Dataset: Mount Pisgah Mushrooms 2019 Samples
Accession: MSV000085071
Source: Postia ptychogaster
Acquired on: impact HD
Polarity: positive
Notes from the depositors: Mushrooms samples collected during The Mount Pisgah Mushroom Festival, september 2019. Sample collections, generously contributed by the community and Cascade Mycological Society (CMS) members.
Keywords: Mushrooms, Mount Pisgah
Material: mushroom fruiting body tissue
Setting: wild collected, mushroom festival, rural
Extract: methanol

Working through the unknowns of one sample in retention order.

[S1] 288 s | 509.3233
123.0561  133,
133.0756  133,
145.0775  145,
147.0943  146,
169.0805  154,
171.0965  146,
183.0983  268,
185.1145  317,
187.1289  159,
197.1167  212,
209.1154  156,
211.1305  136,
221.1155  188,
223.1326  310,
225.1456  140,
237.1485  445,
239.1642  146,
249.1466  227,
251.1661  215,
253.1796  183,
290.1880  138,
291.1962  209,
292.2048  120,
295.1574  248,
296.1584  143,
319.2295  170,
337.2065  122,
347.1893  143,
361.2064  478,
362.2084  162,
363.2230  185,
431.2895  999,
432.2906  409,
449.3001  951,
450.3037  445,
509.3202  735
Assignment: Precursor loses C2H4O2 to 449.3001. By mass alone: 133.0756 C8H9N2+.

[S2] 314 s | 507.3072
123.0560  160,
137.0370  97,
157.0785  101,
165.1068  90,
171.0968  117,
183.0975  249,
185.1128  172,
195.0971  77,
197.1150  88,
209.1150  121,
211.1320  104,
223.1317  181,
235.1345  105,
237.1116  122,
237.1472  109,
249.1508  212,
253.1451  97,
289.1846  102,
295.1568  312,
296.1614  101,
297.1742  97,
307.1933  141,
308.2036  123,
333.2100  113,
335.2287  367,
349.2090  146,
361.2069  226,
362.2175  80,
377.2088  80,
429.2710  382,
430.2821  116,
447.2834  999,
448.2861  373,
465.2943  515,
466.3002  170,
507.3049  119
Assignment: Precursor loses C2H2O to 465.2943, C2H4O2 to 447.2834.

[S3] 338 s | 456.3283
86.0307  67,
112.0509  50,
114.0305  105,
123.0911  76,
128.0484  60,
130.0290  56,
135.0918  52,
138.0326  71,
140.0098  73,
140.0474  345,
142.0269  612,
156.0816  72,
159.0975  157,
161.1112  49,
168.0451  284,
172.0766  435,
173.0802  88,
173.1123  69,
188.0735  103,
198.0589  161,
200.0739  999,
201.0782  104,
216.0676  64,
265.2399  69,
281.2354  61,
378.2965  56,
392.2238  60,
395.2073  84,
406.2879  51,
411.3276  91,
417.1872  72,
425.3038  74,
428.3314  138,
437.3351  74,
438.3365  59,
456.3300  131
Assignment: Precursor loses CO to 428.3314. By mass alone: 156.0816 C11H10N+, 135.0918 C8H11N2+, 123.0911 C7H11N2+.
